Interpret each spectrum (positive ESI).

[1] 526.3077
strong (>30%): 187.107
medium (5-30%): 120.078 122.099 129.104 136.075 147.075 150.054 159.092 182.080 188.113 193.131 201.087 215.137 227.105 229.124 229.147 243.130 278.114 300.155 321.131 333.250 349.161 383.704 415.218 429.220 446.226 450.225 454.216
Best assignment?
Small ions: 147.075 C5H11N2O3+. No confident formula. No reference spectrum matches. Retention time: 3.4 min.

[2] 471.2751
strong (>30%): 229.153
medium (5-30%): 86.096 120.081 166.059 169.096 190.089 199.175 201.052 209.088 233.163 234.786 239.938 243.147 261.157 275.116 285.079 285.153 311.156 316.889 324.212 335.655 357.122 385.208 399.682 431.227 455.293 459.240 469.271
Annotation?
Small ions: 120.081 C8H10N+, 86.096 C5H12N+. No confident formula. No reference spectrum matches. Retention time: 4.5 min.

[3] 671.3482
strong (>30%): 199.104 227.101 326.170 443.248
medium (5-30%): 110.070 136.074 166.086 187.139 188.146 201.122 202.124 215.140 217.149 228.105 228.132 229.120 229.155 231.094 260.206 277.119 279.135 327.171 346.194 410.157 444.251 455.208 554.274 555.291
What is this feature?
Small ions: 166.086 C9H12NO2+, 110.070 C5H8N3+. No confident formula. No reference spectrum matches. Retention time: 3.6 min.

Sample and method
Species: Homo sapiens
Mass spectrometer: maXis
Study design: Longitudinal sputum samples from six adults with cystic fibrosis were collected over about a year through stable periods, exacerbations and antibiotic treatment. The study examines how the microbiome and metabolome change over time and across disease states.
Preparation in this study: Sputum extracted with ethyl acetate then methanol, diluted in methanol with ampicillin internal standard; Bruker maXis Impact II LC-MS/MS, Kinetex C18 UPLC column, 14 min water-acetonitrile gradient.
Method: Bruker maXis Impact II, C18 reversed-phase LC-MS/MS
Material: sputum
Clinical group: cystic fibrosis
Extract: ethyl acetate and methanol
Title: Longitudinal CF Sputum Samples
